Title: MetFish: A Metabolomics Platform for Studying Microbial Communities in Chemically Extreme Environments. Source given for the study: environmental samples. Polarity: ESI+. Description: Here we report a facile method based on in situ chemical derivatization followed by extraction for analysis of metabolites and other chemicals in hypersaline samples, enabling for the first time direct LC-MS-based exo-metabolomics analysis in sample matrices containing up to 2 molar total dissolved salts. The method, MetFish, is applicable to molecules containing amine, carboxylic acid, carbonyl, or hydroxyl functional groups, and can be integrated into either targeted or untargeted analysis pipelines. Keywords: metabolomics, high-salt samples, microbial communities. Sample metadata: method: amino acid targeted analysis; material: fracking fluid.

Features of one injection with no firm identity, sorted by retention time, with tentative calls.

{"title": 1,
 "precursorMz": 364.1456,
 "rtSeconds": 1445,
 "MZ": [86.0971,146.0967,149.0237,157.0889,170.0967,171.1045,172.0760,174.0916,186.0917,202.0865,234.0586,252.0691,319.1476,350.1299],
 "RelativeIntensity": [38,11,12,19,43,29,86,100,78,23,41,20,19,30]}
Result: Probably not a sample metabolite as such: calcium adduct ion, CaC12H28N4O4S+. Estimated probability 0.52.

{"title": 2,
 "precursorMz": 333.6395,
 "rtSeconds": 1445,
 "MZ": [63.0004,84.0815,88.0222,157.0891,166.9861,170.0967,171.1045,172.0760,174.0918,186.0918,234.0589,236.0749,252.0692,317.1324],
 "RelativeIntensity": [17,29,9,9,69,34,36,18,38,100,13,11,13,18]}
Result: Low-mass fragments fit 84.0815 C5H10N+. Possible markers: 84.0815 (lysine or pipecolate immonium).

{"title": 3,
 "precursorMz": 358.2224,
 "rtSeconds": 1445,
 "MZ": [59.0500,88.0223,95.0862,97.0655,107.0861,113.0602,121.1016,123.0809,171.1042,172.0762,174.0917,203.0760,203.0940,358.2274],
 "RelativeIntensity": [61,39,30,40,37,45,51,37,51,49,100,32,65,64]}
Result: Low-mass fragments fit 123.0809 C8H11O+, 121.1016 C9H13+, 113.0602 C6H9O2+, 107.0861 C8H11+, 97.0655 C6H9O+, 95.0862 C7H11+, 59.0500 C3H7O+.

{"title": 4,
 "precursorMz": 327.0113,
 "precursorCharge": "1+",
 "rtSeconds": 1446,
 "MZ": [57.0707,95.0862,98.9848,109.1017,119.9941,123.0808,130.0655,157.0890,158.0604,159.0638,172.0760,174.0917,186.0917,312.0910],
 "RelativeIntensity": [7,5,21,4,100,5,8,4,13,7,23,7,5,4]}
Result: Low-mass fragments fit 57.0707 C4H9+. Ranked ion formulas (unconfirmed): C12H11N2O5S2+ (59% of fragment height).

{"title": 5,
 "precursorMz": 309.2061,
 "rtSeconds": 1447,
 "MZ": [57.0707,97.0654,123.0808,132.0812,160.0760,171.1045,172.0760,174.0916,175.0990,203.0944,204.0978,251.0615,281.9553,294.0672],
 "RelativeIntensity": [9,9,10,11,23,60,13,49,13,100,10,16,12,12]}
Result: Tentative composition C18H29O4+. The call may need more than this one scan. Much of the strong signal is not assigned to this ion.

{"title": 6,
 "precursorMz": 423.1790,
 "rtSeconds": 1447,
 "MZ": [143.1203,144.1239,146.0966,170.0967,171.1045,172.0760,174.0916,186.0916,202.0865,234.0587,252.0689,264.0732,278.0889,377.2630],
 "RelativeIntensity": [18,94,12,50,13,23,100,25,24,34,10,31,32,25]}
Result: Low-mass fragments fit 146.0966 C10H12N+.

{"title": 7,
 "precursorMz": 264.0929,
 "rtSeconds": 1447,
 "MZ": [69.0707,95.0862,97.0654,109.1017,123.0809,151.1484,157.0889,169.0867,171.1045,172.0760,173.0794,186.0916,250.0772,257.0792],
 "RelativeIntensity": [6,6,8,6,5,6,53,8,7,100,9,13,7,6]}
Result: No confident match or formula.

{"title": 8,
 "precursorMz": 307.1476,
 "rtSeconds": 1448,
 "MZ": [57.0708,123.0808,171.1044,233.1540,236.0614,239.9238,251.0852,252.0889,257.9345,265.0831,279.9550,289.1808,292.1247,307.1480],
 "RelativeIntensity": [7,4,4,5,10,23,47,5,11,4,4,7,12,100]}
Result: Tentatively 5-(dimethylamino)-N,N-diethylnaphthalene-1-sulfonamide, CCN(CC)S(=O)(=O)c1cccc2c(N(C)C)cccc12 (C16H22N2O2S, [M+H]+). A better scan would help confirm this. Estimated probability 0.52.
Structure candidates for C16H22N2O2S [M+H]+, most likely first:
5-(dimethylamino)-N,N-diethylnaphthalene-1-sulfonamide, CCN(CC)S(=O)(=O)c1cccc2c(N(C)C)cccc12 (0.52)
none of these (0.48)
Fragment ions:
307.1480: precursor
292.1247: C15H20N2O2S+•
251.0852: C12H15N2O2S+
233.1540: C15H21O2+
123.0808: C8H11O+
57.0708: C4H9+

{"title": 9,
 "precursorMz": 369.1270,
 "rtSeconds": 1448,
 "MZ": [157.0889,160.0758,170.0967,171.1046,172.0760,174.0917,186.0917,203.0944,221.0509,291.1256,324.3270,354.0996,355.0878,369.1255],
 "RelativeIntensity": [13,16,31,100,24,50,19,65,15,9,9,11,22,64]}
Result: Ranked ion formulas (unconfirmed): C20H21N2O3S+ (84% of fragment height); C14H22N2NaO8+ (75% of fragment height). The first would be C20H20N2O3S as [M+H]+. Assuming C20H21N2O3S+: fragment formulas: 186.0917 C12H12NO+, 172.0760 C11H10NO+, 160.0758 C10H10NO+.

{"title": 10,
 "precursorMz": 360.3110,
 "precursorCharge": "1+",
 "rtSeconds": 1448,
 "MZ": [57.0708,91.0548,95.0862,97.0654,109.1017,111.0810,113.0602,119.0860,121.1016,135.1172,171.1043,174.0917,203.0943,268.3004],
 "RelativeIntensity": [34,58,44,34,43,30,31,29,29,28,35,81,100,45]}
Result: Low-mass fragments fit 135.1172 C10H15+, 121.1016 C9H13+, 119.0860 C9H11+, 113.0602 C6H9O2+, 111.0810 C7H11O+, 109.1017 C8H13+, 97.0654 C6H9O+, 95.0862 C7H11+, 91.0548 C7H7+, 57.0708 C4H9+. Possible markers: 91.0548 (benzyl or tropylium).

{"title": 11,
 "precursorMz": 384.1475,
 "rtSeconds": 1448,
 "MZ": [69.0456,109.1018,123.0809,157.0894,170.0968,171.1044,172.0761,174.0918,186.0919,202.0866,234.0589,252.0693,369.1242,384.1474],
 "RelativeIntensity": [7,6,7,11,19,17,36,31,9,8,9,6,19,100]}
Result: Low-mass fragments fit 123.0809 C8H11O+, 109.1018 C8H13+, 69.0456 C3H5N2+.

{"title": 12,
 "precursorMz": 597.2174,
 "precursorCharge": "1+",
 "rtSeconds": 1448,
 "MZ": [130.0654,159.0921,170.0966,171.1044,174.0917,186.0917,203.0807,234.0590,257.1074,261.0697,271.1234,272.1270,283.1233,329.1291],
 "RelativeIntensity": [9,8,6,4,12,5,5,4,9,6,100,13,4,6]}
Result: Low-mass fragments fit 159.0921 C10H11N2+, 130.0654 C9H8N+.

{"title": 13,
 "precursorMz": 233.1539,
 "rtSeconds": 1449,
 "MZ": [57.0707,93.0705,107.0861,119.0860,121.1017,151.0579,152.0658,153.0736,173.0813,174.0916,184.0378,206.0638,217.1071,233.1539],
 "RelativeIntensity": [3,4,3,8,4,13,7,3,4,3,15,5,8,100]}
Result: The ion is C15H21O2+.

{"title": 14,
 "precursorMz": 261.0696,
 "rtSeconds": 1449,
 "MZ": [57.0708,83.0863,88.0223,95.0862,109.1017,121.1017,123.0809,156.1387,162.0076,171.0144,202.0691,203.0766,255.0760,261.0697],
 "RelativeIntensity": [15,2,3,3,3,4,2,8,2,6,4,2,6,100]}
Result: Low-mass fragments fit 123.0809 C8H11O+, 95.0862 C7H11+, 57.0708 C4H9+.

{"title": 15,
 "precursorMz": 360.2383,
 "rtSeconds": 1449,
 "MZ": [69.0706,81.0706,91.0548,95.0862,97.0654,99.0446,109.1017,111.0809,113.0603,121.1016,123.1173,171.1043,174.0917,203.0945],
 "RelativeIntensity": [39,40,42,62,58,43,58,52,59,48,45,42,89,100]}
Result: Tentative composition C18H34NO6+. Estimated probability 0.84.
Fragment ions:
123.1173: C9H15+
121.1016: C9H13+
113.0603: C6H9O2+
111.0809: C7H11O+
109.1017: C8H13+
99.0446: C5H7O2+
97.0654: C6H9O+
95.0862: C7H11+
91.0548: C7H7+
81.0706: C6H9+
69.0706: C5H9+
